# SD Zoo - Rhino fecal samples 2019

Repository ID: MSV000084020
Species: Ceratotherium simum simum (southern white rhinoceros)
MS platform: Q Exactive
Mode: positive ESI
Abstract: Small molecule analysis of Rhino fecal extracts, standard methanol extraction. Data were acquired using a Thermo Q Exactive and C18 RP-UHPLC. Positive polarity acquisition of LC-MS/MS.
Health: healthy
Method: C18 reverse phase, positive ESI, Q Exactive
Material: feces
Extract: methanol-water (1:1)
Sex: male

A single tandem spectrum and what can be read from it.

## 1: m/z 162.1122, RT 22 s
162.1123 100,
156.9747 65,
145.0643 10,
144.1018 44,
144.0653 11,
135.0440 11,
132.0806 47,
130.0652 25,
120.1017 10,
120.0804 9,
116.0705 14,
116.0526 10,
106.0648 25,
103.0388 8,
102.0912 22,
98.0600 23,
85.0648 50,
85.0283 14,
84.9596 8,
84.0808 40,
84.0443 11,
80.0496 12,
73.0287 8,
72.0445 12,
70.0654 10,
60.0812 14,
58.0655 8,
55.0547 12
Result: Composition C7H16NO3+; not identified further. (p = 0.99).
Annotated peaks: 55.0547: C4H7+ | 58.0655: C3H8N+ | 60.0812: C3H10N+ | 70.0654: C4H8N+ (C3H8O3 lost) | 72.0445: C3H6NO+ (C4H10O2 lost) | 73.0287: C3H5O2+ (C4H11NO lost) | 80.0496: C5H6N+ (C2H10O3 lost) | 84.0443: C4H6NO+ (C3H10O2 lost) | 84.0808: C5H10N+ (C2H6O3 lost) | 85.0283: C4H5O2+ (C3H11NO lost) | 85.0648: C5H9O+ (C2H7NO2 lost) | 98.0600: C5H8NO+ (C2H8O2 lost) | 102.0912: C5H12NO+ (C2H4O2 lost) | 103.0388: C4H7O3+ (C3H9N lost) | 116.0705: C5H10NO2+ (C2H6O lost) | 120.1017: C5H14NO2+ (C2H2O lost) | 144.1018: C7H14NO2+ (H2O lost) | 162.1123: precursor
